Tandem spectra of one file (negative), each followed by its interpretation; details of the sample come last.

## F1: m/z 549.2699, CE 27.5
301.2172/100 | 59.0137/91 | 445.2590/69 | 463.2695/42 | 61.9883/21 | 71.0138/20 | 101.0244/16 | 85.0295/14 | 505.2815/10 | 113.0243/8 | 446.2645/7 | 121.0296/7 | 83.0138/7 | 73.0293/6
Best ion formula, uncertain: C29H41O10-. Likely class: Prenol lipids. (p = 0.89).
Peak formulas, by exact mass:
  59.0137 C2H3O2-
  71.0138 C3H3O2-
  73.0293 C3H5O2-
  83.0138 C4H3O2-
  85.0295 C4H5O2-
  101.0244 C4H5O3-
  113.0243 C5H5O3-
  121.0296 C7H5O2-
  301.2172 C20H29O2-
  505.2815 C28H41O8- loss of CO2

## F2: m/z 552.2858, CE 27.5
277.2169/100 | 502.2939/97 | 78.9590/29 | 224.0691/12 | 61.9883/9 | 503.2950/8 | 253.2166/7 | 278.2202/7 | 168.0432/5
Best ion formula, uncertain: C26H48ClNO7P-. Likely class: Glycerophospholipids. (p = 0.81).

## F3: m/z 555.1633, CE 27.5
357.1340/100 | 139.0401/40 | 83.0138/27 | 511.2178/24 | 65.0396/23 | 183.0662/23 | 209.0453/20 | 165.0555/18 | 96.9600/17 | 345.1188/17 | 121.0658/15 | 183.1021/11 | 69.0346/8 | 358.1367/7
C26H32ClO11-; most likely C26H32O11 as [M+Cl]-. No structure assigned. (p = 0.79).
Peak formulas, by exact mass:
  65.0396 C5H5-
  69.0346 C4H5O-
  83.0138 C4H3O2-
  121.0658 C8H9O-
  139.0401 C7H7O3-
  165.0555 C9H9O3-
  183.0662 C9H11O4-
  183.1021 C10H15O3-
  209.0453 C10H9O5-
  345.1188 C15H21O9-
  357.1340 C14H26ClO8-
Chance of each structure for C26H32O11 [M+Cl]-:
  Matairesinoside, COc1cc(CC2COC(=O)C2Cc2ccc(OC3OC(CO)C(O)C(O)C3O)c(OC)c2)ccc1O 22%
  not listed 78%

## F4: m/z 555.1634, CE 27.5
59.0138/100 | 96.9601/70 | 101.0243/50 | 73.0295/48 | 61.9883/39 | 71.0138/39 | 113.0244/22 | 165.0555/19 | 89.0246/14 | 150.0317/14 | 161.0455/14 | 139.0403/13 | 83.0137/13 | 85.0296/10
Best ion formula, uncertain: C26H32ClO11-. (p = 0.57).
Peak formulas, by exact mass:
  59.0138 C2H3O2-
  71.0138 C3H3O2-
  73.0295 C3H5O2-
  83.0137 C4H3O2-
  85.0296 C4H5O2-
  89.0246 C3H5O3-
  101.0243 C4H5O3-
  113.0244 C5H5O3-
  139.0403 C7H7O3-
  150.0317 C8H6O3-•
  161.0455 C6H9O5-
  165.0555 C9H9O3-

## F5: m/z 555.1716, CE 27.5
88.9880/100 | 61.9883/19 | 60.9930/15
Best ion formula, uncertain: C25H31O14-. (p = 0.73).
Peak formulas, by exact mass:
  60.9930 CHO3-
  88.9880 C2HO4-

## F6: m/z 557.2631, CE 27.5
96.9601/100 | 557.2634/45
C24H45O12S-; most likely C24H46O12S as [M-H]-. No structure assigned. Likely class: Glycerolipids. (p = 0.82).
Peak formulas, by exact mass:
  96.9601 HO4S-
  557.2634 C24H45O12S- (precursor)
Chance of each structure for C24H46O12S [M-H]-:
  CCCCCCCCCCCCCCC(=O)OCC(O)COC1OC(CO)C(O)C(OS(=O)(=O)O)C1O (in silico) 11%
  CCCCCCCCCCCCCOCC(COC1OC(CO)C(O)C(OS(=O)(=O)O)C1O)OC(C)=O 8%
  CCCCCCCCCCCCOCC(COC1OC(CO)C(O)C(OS(=O)(=O)O)C1O)OC(=O)CC 5%
  CCCCCCCCOCC(COC1OC(CO)C(O)C(OS(=O)(=O)O)C1O)OC(=O)CCCCCC 5%
  CCCCCCCCCCCOCC(COC1OC(CO)C(O)C(OS(=O)(=O)O)C1O)OC(=O)CCC 4%
  not listed 67%

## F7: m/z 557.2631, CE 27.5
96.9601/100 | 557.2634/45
C24H45O12S-; most likely C24H46O12S as [M-H]-. No structure assigned. Likely class: Glycerolipids. (p = 0.82).
Peak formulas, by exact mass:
  96.9601 HO4S-
  557.2634 C24H45O12S- (precursor)
Chance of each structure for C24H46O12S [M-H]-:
  CCCCCCCCCCCCCCC(=O)OCC(O)COC1OC(CO)C(O)C(OS(=O)(=O)O)C1O (in silico) 11%
  CCCCCCCCCCCCCOCC(COC1OC(CO)C(O)C(OS(=O)(=O)O)C1O)OC(C)=O 8%
  CCCCCCCCCCCCOCC(COC1OC(CO)C(O)C(OS(=O)(=O)O)C1O)OC(=O)CC 5%
  CCCCCCCCOCC(COC1OC(CO)C(O)C(OS(=O)(=O)O)C1O)OC(=O)CCCCCC 5%
  CCCCCCCCCCCOCC(COC1OC(CO)C(O)C(OS(=O)(=O)O)C1O)OC(=O)CCC 4%
  not listed 67%

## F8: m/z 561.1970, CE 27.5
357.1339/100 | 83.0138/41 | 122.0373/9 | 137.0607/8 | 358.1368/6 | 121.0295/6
C28H33O12-; most likely C28H34O12 as [M-H]-. No structure assigned.

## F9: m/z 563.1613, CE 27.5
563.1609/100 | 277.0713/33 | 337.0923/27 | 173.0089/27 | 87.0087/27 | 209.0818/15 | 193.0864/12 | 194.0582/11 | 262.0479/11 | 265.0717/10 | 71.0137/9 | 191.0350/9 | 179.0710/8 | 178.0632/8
Best ion formula, uncertain: C23H31O16-. (p = 0.83).
Peak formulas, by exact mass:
  71.0137 C3H3O2-
  87.0087 C3H3O3-
  173.0089 C6H5O6-
  178.0632 C10H10O3-•
  179.0710 C10H11O3-
  191.0350 C10H7O4-
  194.0582 C10H10O4-•
  209.0818 C11H13O4-
  265.0717 C13H13O6-
  563.1609 C23H31O16- (precursor)

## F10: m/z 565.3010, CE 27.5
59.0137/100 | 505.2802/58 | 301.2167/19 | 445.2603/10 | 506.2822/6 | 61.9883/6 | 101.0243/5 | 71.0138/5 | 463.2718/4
Neutral losses: C2H4O2 to 505.2802. By mass alone: 59.0137 C2H3O2-.

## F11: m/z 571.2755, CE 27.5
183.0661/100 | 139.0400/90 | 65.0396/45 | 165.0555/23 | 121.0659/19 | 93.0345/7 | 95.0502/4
Best ion formula, uncertain: C28H43O12-. (p = 0.51).
Peak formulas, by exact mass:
  65.0396 C5H5-
  93.0345 C6H5O-
  95.0502 C6H7O-
  121.0659 C8H9O-
  139.0400 C7H7O3-
  165.0555 C9H9O3-
  183.0661 C9H11O4-

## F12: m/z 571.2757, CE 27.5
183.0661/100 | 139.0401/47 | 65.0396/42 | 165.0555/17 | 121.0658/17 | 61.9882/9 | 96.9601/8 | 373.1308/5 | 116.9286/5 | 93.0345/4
Best ion formula, uncertain: C28H43O12-. (p = 0.51).
Peak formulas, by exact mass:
  65.0396 C5H5-
  93.0345 C6H5O-
  121.0658 C8H9O-
  139.0401 C7H7O3-
  165.0555 C9H9O3-
  183.0661 C9H11O4-

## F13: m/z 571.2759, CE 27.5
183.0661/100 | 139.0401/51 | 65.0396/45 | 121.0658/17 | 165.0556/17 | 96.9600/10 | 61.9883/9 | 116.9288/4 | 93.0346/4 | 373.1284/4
Best ion formula, uncertain: C28H43O12-. (p = 0.51).
Peak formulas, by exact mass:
  65.0396 C5H5-
  93.0346 C6H5O-
  121.0658 C8H9O-
  139.0401 C7H7O3-
  165.0556 C9H9O3-
  183.0661 C9H11O4-

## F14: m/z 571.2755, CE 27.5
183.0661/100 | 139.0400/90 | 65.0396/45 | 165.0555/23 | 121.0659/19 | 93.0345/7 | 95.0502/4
Best ion formula, uncertain: C28H43O12-. (p = 0.51).
Peak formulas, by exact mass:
  65.0396 C5H5-
  93.0345 C6H5O-
  95.0502 C6H7O-
  121.0659 C8H9O-
  139.0400 C7H7O3-
  165.0555 C9H9O3-
  183.0661 C9H11O4-

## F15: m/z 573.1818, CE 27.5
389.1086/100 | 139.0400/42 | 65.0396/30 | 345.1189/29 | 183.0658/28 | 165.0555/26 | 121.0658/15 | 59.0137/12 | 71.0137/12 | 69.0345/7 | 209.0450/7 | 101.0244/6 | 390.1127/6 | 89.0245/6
Best ion formula, uncertain: C25H33O15-. (p = 0.51).
Peak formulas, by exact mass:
  59.0137 C2H3O2-
  65.0396 C5H5-
  69.0345 C4H5O-
  71.0137 C3H3O2-
  89.0245 C3H5O3-
  101.0244 C4H5O3-
  121.0658 C8H9O-
  139.0400 C7H7O3-
  165.0555 C9H9O3-
  183.0658 C9H11O4-
  345.1189 C15H21O9-
  389.1086 C16H21O11-

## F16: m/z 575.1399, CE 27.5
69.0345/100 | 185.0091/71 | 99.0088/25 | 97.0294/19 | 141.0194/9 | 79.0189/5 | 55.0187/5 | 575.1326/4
C27H27O14-; most likely C27H28O14 as [M-H]-. No structure assigned. (p = 0.86).
Peak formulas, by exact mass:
  55.0187 C3H3O-
  69.0345 C4H5O-
  79.0189 C5H3O-
  97.0294 C5H5O2-
  99.0088 C4H3O3-
  141.0194 C6H5O4-
  185.0091 C7H5O6-

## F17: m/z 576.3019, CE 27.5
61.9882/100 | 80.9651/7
Ranked ion formulas (unconfirmed): C31H46NO7S- (100% of fragment height).

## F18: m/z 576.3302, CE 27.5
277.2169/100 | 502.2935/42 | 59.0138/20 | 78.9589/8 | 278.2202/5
C28H51NO9P-; most likely C26H48NO7P as [M+CH3COO]-. No structure assigned. Likely class: Glycerophospholipids. (p = 0.85).
Peak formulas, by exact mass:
  59.0138 C2H3O2-
  78.9589 O3P-
  277.2169 C18H29O2-
  502.2935 C25H45NO7P- loss of C3H6O2

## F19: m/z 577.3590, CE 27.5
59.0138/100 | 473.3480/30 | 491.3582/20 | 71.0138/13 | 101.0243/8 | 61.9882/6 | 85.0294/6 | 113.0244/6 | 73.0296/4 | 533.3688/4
Best ion formula, uncertain: C29H53O11-. (p = 0.51).
Peak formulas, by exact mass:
  59.0138 C2H3O2-
  71.0138 C3H3O2-
  73.0296 C3H5O2-
  85.0294 C4H5O2-
  101.0243 C4H5O3-
  113.0244 C5H5O3-
  473.3480 C26H49O7-

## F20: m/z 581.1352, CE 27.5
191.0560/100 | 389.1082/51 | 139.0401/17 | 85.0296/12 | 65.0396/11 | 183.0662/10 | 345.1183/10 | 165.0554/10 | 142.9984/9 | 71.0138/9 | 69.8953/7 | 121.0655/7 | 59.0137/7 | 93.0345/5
By mass alone: 139.0401 C7H7O3-, 85.0296 C4H5O2-, 71.0138 C3H3O2-, 65.0396 C5H5-, 59.0137 C2H3O2-.

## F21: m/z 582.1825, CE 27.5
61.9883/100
Ranked ion formulas (unconfirmed): C26H32NO14- (100% of fragment height).

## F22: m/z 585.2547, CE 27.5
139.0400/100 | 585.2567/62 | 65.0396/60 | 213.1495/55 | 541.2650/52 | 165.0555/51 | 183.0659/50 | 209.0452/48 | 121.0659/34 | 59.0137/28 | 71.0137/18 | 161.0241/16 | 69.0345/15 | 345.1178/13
Neutral losses: CO2 to 541.2650. By mass alone: 139.0400 C7H7O3-, 121.0659 C8H9O-, 71.0137 C3H3O2-, 69.0345 C4H5O-, 65.0396 C5H5-, 59.0137 C2H3O2-.

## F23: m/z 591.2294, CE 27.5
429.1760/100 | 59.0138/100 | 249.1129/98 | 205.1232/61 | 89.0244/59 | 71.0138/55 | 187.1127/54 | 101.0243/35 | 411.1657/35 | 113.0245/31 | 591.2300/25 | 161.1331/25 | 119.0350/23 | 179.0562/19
C26H39O15-; most likely C26H40O15 as [M-H]-. No structure assigned. (p = 0.99).
Peak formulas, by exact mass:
  59.0138 C2H3O2-
  71.0138 C3H3O2-
  89.0244 C3H5O3-
  101.0243 C4H5O3-
  113.0245 C5H5O3-
  119.0350 C4H7O4-
  161.1331 C12H17-
  179.0562 C6H11O6-
  187.1127 C13H15O-
  205.1232 C13H17O2-
  249.1129 C14H17O4-
  411.1657 C20H27O9-
  591.2300 C26H39O15- (precursor)

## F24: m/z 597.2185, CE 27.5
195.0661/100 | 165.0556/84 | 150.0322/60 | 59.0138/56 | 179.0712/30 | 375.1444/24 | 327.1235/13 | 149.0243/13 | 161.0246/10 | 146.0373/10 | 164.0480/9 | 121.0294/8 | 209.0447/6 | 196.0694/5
Tentatively Citrusin A, COc1cc(C=CCO)ccc1OC(CO)C(O)c1ccc(OC2OC(CO)C(O)C(O)C2O)c(OC)c1 or a related isomer (C26H34O12, [M+CH3COO]-). Likely class: Lignan glycosides. (p = 0.52).
Peak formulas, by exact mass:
  59.0138 C2H3O2-
  121.0294 C7H5O2-
  149.0243 C8H5O3-
  150.0322 C8H6O3-•
  161.0246 C9H5O3-
  165.0556 C9H9O3-
  179.0712 C10H11O3-
  195.0661 C10H11O4-
  327.1235 C19H19O5-
Chance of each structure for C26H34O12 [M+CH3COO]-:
  Citrusin A, COc1cc(C=CCO)ccc1OC(CO)C(O)c1ccc(OC2OC(CO)C(O)C(O)C2O)c(OC)c1 52%
  COc1ccc(C=CCO)cc1OC(CO)C(O)c1ccc(OC2OC(CO)C(O)C(O)C2O)c(OC)c1 8%
  COc1cc(C(O)C(CO)Oc2ccc(C=CCOC3OC(CO)C(O)C(O)C3O)cc2OC)ccc1O 3%
  not listed 37%

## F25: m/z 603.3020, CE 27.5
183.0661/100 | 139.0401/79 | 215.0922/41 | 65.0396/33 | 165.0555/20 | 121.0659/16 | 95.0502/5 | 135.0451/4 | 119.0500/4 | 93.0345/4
By mass alone: 139.0401 C7H7O3-, 121.0659 C8H9O-, 65.0396 C5H5-.

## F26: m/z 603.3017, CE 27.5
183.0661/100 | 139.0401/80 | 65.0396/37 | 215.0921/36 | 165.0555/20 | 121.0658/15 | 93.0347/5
By mass alone: 139.0401 C7H7O3-, 121.0658 C8H9O-, 93.0347 C6H5O-, 65.0396 C5H5-.

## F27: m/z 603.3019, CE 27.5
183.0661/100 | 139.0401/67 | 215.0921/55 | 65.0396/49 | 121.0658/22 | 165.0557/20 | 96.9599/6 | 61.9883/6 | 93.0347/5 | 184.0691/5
By mass alone: 139.0401 C7H7O3-, 121.0658 C8H9O-, 65.0396 C5H5-.

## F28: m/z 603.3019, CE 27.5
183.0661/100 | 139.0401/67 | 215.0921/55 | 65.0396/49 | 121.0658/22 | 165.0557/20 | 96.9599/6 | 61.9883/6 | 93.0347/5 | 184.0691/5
By mass alone: 139.0401 C7H7O3-, 121.0658 C8H9O-, 65.0396 C5H5-.

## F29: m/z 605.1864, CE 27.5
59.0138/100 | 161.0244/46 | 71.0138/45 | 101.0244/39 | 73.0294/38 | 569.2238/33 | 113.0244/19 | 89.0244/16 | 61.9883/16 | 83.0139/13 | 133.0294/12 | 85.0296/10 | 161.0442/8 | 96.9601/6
Ranked ion formulas (unconfirmed): C34H29N4O5S- (90% of fragment height). By mass alone: 113.0244 C5H5O3-, 101.0244 C4H5O3-, 89.0244 C3H5O3-, 85.0296 C4H5O2-, 83.0139 C4H3O2-, 73.0294 C3H5O2-, 71.0138 C3H3O2-, 59.0138 C2H3O2-. Possible markers: 113.0244 (hexuronic acid or hexose fragment), 89.0244 (lactate).

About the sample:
Organism listed for the study: Forsythia viridissima
Mass spectrometer: Q Exactive
Title: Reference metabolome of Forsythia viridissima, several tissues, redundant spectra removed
